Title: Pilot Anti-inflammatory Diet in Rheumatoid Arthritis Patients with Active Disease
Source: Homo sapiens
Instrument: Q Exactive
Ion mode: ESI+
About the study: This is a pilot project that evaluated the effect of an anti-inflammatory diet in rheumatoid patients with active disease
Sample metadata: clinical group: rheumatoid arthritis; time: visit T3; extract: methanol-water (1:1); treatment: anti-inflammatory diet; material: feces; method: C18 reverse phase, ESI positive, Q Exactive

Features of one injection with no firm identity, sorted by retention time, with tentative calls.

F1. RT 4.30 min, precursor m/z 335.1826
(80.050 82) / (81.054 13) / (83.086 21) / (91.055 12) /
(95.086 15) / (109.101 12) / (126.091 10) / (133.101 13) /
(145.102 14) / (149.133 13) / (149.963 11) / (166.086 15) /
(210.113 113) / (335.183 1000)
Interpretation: Small ions: 133.101 C10H13+, 109.101 C8H13+, 95.086 C7H11+, 91.055 C7H7+, 83.086 C6H11+, 80.050 C5H6N+. No confident formula. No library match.

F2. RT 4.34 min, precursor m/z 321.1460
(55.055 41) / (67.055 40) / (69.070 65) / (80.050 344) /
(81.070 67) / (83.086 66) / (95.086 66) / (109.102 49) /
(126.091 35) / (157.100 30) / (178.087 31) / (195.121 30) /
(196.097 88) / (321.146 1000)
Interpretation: Small ions: 126.091 C7H12NO+, 95.086 C7H11+, 83.086 C6H11+, 81.070 C6H9+, 80.050 C5H6N+, 69.070 C5H9+, 67.055 C5H7+. No confident formula. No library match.

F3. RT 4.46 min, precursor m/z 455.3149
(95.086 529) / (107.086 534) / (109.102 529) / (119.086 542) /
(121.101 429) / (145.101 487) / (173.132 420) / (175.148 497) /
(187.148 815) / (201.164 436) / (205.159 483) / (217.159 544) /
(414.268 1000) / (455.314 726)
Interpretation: Ion formula C29H43O4+; adduct and structure open.
Peaks: m/z 455.314 C29H43O4+ precursor | m/z 217.159 C15H21O+ | m/z 205.159 C14H21O+ | m/z 201.164 C15H21+ | m/z 187.148 C14H19+ | m/z 175.148 C13H19+ | m/z 173.132 C13H17+ | m/z 145.101 C11H13+ | m/z 121.101 C9H13+ | m/z 119.086 C9H11+ | m/z 109.102 C8H13+ | m/z 107.086 C8H11+ | m/z 95.086 C7H11+

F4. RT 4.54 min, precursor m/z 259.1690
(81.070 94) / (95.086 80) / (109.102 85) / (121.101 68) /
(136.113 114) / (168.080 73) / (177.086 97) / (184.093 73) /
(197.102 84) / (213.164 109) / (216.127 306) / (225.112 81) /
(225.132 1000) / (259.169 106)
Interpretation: Ion formula C17H23O2+; adduct and structure open. A better scan would help confirm this. Some main peaks are unassigned, so the spectrum may be mixed.

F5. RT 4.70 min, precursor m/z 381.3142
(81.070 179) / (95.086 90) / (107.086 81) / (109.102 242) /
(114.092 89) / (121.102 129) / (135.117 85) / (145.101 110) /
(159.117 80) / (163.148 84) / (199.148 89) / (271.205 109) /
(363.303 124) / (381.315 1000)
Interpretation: Best ion formula, uncertain: C27H41O+.
Peaks: m/z 381.315 C27H41O+ precursor | m/z 271.205 C19H27O+ | m/z 199.148 C15H19+ | m/z 163.148 C12H19+ | m/z 159.117 C12H15+ | m/z 145.101 C11H13+ | m/z 135.117 C10H15+ | m/z 121.102 C9H13+ | m/z 109.102 C8H13+ | m/z 107.086 C8H11+ | m/z 95.086 C7H11+ | m/z 81.070 C6H9+
Possible structures (probability): CC(C=CC1CC1C)C1CCC2C3=CC=C4CC(O)CCC4(C)C3CCC21C as [M+H]+, p=4% | Secalciferol, C=C1CCC(O)CC1=CC=C1CCCC2(C)C1CCC2C(C)CCC(O)C(C)(C)O as [M+H-2H2O]+, p=4% | C=C(C)CC=CC(C)C1CCC2C3=CC=C4CC(O)CCC4(C)C3CCC21C as [M+H]+, p=4% | none of these, p=88%

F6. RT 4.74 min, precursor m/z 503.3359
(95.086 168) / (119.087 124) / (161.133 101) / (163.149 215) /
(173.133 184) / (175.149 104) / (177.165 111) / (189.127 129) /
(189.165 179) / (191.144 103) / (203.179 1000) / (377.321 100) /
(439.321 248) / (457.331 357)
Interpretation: Tentatively Medicagenic acid, CC1(C)CCC2(C(=O)O)CCC3(C)C(=CCC4C5(C)CC(O)C(O)C(C)(C(=O)O)C5CCC43C)C2C1 (C30H46O6, [M+H]+).
Peaks: m/z 457.331 C29H45O4+ (CH2O2 lost) | m/z 439.321 C29H43O3+ (CH2O2 + H2O lost) | m/z 377.321 C28H41+ | m/z 203.179 C15H23+ | m/z 191.144 C13H19O+ | m/z 189.165 C14H21+ | m/z 189.127 C13H17O+ | m/z 177.165 C13H21+ | m/z 175.149 C13H19+ | m/z 173.133 C13H17+ | m/z 163.149 C12H19+ | m/z 161.133 C12H17+ | m/z 119.087 C9H11+ | m/z 95.086 C7H11+
Possible structures for C30H46O6 [M+H]+ (probability): Medicagenic acid, CC1(C)CCC2(C(=O)O)CCC3(C)C(=CCC4C5(C)CC(O)C(O)C(C)(C(=O)O)C5CCC43C)C2C1, p=57% | none of these, p=43%

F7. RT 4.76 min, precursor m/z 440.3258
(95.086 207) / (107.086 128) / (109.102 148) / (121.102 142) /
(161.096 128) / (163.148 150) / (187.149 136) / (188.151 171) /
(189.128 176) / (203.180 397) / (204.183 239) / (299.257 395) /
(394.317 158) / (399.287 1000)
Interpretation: Small ions: 163.148 C12H19+, 121.102 C9H13+, 109.102 C8H13+, 107.086 C8H11+, 95.086 C7H11+. No confident formula. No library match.

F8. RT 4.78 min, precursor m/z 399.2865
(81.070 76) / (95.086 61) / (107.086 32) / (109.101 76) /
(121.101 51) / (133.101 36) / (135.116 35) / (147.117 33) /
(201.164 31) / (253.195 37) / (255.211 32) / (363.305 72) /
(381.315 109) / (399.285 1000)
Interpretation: Small ions: 147.117 C11H15+, 133.101 C10H13+, 121.101 C9H13+, 109.101 C8H13+, 107.086 C8H11+, 95.086 C7H11+, 81.070 C6H9+. No confident formula. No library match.

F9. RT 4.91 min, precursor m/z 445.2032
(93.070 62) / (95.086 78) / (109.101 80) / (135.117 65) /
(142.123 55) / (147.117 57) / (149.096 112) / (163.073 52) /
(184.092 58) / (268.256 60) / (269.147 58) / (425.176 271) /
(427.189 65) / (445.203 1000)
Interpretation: Small ions: 149.096 C10H13O+, 147.117 C11H15+, 142.123 C8H16NO+, 135.117 C10H15+, 109.101 C8H13+, 95.086 C7H11+, 93.070 C7H9+. No confident formula. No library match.

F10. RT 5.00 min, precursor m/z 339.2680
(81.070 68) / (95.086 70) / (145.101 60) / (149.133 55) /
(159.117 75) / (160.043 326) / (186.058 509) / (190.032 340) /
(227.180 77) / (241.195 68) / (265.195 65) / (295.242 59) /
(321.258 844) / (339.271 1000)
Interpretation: Best ion formula, uncertain: C24H35O+.

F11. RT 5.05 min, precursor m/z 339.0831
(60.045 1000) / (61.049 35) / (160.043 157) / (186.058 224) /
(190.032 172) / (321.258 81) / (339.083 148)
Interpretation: Tentatively CCN1C(C(=O)O)CSC1C1CSC(c2ccccc2O)=N1 or a related isomer (C15H18N2O3S2, [M+H]+). Class: Carboxylic acids and derivatives.
Peaks: m/z 339.083 C15H19N2O3S2+ precursor | m/z 190.032 C10H8NOS+ | m/z 186.058 C8H12NO2S+ | m/z 160.043 C6H10NO2S+ | m/z 60.045 C2H6NO+
Possible structures for C15H18N2O3S2 [M+H]+ (probability): Thiazostatin B, CN1C(C2CSC(c3ccccc3O)=N2)SCC1(C)C(=O)O, p=18% | Pyochelin Methyl Ester, COC(=O)C1CSC(C2CSC(c3ccccc3O)=N2)N1C, p=16% | CCN1C(C(=O)O)CSC1C1CSC(c2ccccc2O)=N1, p=3% | none of these, p=63%

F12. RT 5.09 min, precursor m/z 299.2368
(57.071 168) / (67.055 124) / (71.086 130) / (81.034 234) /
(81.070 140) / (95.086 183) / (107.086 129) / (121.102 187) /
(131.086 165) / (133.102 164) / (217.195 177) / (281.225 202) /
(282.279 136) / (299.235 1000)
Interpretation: Small ions: 133.102 C10H13+, 131.086 C10H11+, 121.102 C9H13+, 107.086 C8H11+, 95.086 C7H11+, 81.070 C6H9+, 81.034 C5H5O+, 67.055 C5H7+. No confident formula. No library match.

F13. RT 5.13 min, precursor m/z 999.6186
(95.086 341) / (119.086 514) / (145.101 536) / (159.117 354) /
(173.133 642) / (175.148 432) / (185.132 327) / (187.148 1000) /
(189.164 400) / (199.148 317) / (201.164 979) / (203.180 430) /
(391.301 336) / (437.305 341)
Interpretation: Small ions: 173.133 C13H17+, 159.117 C12H15+, 145.101 C11H13+, 119.086 C9H11+, 95.086 C7H11+. No confident formula. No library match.

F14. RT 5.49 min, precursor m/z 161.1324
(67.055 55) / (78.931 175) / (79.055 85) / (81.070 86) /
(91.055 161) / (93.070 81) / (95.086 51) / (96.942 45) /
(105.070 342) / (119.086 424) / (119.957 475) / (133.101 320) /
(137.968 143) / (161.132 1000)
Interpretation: Ion formula C12H17+; adduct and structure open.
Peaks: m/z 161.132 C12H17+ precursor | m/z 133.101 C10H13+ (C2H4 lost) | m/z 119.086 C9H11+ (C3H6 lost) | m/z 105.070 C8H9+ (C4H8 lost) | m/z 95.086 C7H11+ (C5H6 lost) | m/z 93.070 C7H9+ (C5H8 lost) | m/z 91.055 C7H7+ (C5H10 lost) | m/z 81.070 C6H9+ (C6H8 lost) | m/z 79.055 C6H7+ (C6H10 lost) | m/z 67.055 C5H7+ (C7H10 lost)
Possible structures for C12H18O [M+H-H2O]+ (probability): CC1(C)C2CC=C(C3(O)CC3)C1C2, p=6% | 2-ethenyl-6-ethylidenebicyclo[2.2.2]octan-2-ol, C=CC1(O)CC2CCC1C(=CC)C2, p=6% | none of these, p=88%

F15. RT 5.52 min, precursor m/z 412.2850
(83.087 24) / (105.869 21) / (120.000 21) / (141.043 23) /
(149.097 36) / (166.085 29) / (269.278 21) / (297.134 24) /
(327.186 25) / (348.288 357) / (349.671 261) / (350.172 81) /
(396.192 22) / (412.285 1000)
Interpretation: Likely formula C21H43NO3S ([M+Na]+, ion C21H43NNaO3S+). This ion alone may not settle the call.
Peaks: m/z 412.285 C21H43NNaO3S+ precursor | m/z 348.288 C20H39NNaO2+ (CH4OS lost) | m/z 149.097 C10H13O+ | m/z 83.087 C6H11+

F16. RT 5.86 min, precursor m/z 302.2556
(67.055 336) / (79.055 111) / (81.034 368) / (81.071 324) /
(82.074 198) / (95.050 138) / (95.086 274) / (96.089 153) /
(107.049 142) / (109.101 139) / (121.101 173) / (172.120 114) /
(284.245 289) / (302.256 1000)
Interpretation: Best ion formula, uncertain: C21H33O+. The selected precursor is its M+1 isotope peak.

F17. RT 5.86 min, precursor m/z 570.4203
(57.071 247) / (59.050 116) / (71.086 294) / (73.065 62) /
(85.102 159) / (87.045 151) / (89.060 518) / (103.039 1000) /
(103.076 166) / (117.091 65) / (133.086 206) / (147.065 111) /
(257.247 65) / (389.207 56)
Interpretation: Tentatively CCCCCCCCCCCCOCCOCCOCCOCCOCCOCCOCCOCC(=O)O or a related isomer (C28H56O10, [M+NH4]+). Class: Carboxylic acids and derivatives.
Peaks: m/z 257.247 C16H33O2+ | m/z 147.065 C6H11O4+ | m/z 133.086 C6H13O3+ | m/z 117.091 C6H13O2+ | m/z 103.076 C5H11O2+ | m/z 103.039 C4H7O3+ | m/z 89.060 C4H9O2+ | m/z 87.045 C4H7O2+ | m/z 85.102 C6H13+ | m/z 73.065 C4H9O+ | m/z 71.086 C5H11+ | m/z 59.050 C3H7O+ | m/z 57.071 C4H9+
Possible structures for C28H56O10 [M+NH4]+ (probability): CCCCCCCCCCCCOCCOCCOCCOCCOCCOCCOCCOCC(=O)O, p=55% | none of these, p=45%

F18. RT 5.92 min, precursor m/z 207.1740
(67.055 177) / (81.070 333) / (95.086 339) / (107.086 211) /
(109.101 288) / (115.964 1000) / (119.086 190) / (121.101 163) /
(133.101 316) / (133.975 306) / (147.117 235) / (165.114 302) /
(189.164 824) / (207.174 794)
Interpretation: Likely formula C14H22O ([M+H]+, ion C14H23O+).
Peaks: m/z 207.174 C14H23O+ precursor | m/z 189.164 C14H21+ (H2O lost) | m/z 147.117 C11H15+ (C3H8O lost) | m/z 133.101 C10H13+ (C4H10O lost) | m/z 121.101 C9H13+ (C5H10O lost) | m/z 119.086 C9H11+ (C5H12O lost) | m/z 109.101 C8H13+ (C6H10O lost) | m/z 107.086 C8H11+ | m/z 95.086 C7H11+ | m/z 81.070 C6H9+ | m/z 67.055 C5H7+

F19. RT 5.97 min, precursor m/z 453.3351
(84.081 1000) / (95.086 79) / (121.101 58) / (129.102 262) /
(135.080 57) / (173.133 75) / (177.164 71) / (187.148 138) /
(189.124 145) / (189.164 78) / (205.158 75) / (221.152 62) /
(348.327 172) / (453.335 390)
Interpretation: Small ions: 173.133 C13H17+, 129.102 C6H13N2O+, 121.101 C9H13+, 95.086 C7H11+, 84.081 C5H10N+. No confident formula. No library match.

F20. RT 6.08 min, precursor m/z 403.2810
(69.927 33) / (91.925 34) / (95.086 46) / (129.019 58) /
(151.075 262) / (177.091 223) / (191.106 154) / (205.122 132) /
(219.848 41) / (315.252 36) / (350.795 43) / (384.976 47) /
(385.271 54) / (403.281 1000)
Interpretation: Losses from the precursor: H2O to 385.271. Candidate ion formulas, none certain: C20H39N2O6+, score 0.55; C23H40NaO4+, score 0.11. The first would be C20H38N2O6 as [M+H]+. Under C20H39N2O6+: assigned ions: 385.271 C20H37N2O5+, 205.122 C13H17O2+, 191.106 C12H15O2+, 177.091 C11H13O2+, 151.075 C9H11O2+, 129.019 C5H5O4+, 95.086 C7H11+. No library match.

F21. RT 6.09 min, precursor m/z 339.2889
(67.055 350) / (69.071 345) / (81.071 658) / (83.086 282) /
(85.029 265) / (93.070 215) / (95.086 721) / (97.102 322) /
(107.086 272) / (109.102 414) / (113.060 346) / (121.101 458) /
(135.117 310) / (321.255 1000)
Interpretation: Ion formula C21H39O3+; adduct and structure open.
Peaks: m/z 135.117 C10H15+ | m/z 121.101 C9H13+ | m/z 113.060 C6H9O2+ | m/z 109.102 C8H13+ | m/z 107.086 C8H11+ | m/z 97.102 C7H13+ | m/z 95.086 C7H11+ | m/z 93.070 C7H9+ | m/z 85.029 C4H5O2+ | m/z 83.086 C6H11+ | m/z 81.071 C6H9+ | m/z 69.071 C5H9+ | m/z 67.055 C5H7+

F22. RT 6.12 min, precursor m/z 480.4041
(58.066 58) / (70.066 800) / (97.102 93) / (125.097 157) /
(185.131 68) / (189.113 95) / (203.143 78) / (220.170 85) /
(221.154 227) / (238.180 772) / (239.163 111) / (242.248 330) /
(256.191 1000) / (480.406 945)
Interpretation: Best ion formula, uncertain: C29H54NO4+.
Peaks: m/z 480.406 C29H54NO4+ precursor | m/z 256.191 C14H26NO3+ | m/z 242.248 C15H32NO+ | m/z 238.180 C14H24NO2+ | m/z 221.154 C14H21O2+ | m/z 220.170 C14H22NO+ | m/z 203.143 C14H19O+ | m/z 189.113 C9H17O4+ | m/z 125.097 C8H13O+ | m/z 97.102 C7H13+ | m/z 70.066 C4H8N+ | m/z 58.066 C3H8N+

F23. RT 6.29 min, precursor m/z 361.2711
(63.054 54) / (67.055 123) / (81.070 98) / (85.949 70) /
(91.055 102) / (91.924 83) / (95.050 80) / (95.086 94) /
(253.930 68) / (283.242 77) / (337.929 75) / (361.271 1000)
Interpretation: Best ion formula, uncertain: C21H38NaO3+.
Peaks: m/z 361.271 C21H38NaO3+ precursor | m/z 95.086 C7H11+ | m/z 95.050 C6H7O+ | m/z 91.055 C7H7+ | m/z 81.070 C6H9+ | m/z 67.055 C5H7+
Possible structures for C21H38O3 [M+Na]+ (probability): Glycidyl oleate, CCCCCCCCC=CCCCCCCCC(=O)OCC1CO1, p=18% | none of these, p=82%

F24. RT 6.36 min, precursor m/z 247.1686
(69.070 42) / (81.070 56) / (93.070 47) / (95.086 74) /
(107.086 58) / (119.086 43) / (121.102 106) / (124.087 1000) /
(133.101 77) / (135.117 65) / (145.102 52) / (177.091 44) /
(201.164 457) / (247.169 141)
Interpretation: Possibly a dimer of the ion at 124.087. Losses from the precursor: CH2O2 to 201.164. Small ions: 145.102 C11H13+, 135.117 C10H15+, 133.101 C10H13+, 124.087 C6H10N3+, 121.102 C9H13+, 107.086 C8H11+, 95.086 C7H11+, 81.070 C6H9+. No confident formula. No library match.

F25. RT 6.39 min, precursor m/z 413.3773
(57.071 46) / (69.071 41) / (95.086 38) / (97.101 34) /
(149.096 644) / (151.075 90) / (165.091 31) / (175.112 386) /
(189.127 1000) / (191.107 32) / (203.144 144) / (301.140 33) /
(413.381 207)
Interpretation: Best ion formula, uncertain: C29H49O+.
Peaks: m/z 413.381 C29H49O+ precursor | m/z 203.144 C14H19O+ | m/z 189.127 C13H17O+ | m/z 175.112 C12H15O+ | m/z 149.096 C10H13O+ | m/z 69.071 C5H9+ | m/z 57.071 C4H9+

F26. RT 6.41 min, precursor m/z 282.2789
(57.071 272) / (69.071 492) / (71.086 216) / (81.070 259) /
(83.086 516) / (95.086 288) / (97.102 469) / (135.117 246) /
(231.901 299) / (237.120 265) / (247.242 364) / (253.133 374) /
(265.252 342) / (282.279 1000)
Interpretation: Tentatively the lipid FA 18:1 amide (C18H35NO, [M+H]+).
Peaks: m/z 282.279 C18H36NO+ precursor | m/z 247.242 C18H31+ (H2O + NH3 lost) | m/z 135.117 C10H15+ | m/z 97.102 C7H13+ | m/z 95.086 C7H11+ | m/z 83.086 C6H11+ | m/z 81.070 C6H9+ | m/z 71.086 C5H11+ | m/z 69.071 C5H9+ | m/z 57.071 C4H9+

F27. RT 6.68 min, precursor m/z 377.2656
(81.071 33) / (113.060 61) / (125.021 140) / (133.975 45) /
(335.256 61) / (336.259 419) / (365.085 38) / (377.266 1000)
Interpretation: Losses from the precursor: C2H2O to 335.256. Small ions: 113.060 C6H9O2+. No confident formula. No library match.

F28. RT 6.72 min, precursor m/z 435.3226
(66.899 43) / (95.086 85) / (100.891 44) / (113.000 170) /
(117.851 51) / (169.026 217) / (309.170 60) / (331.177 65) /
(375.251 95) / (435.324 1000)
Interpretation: Tentatively [(1S,2R)-2-hexadecoxycyclohexyl] methyl hydrogen phosphate, CCCCCCCCCCCCCCCCOC1CCCCC1OP(=O)(O)OC or a related isomer (C23H47O5P, [M+H]+). A better scan would help confirm this.
Peaks: m/z 435.324 C23H48O5P+ precursor | m/z 169.026 C4H10O5P+ | m/z 113.000 CH6O4P+ | m/z 95.086 C7H11+
Possible structures for C23H47O5P [M+H]+ (probability): [(1S,2R)-2-hexadecoxycyclohexyl] methyl hydrogen phosphate, CCCCCCCCCCCCCCCCOC1CCCCC1OP(=O)(O)OC, p=58% | none of these, p=42%

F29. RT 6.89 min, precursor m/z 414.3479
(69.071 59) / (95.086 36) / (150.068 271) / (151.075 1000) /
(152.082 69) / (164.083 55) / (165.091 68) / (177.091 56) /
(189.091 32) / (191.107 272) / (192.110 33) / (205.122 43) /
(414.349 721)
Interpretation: Small ions: 165.091 C10H13O2+, 152.082 C7H10N3O+, 69.071 C5H9+. No confident formula. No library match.
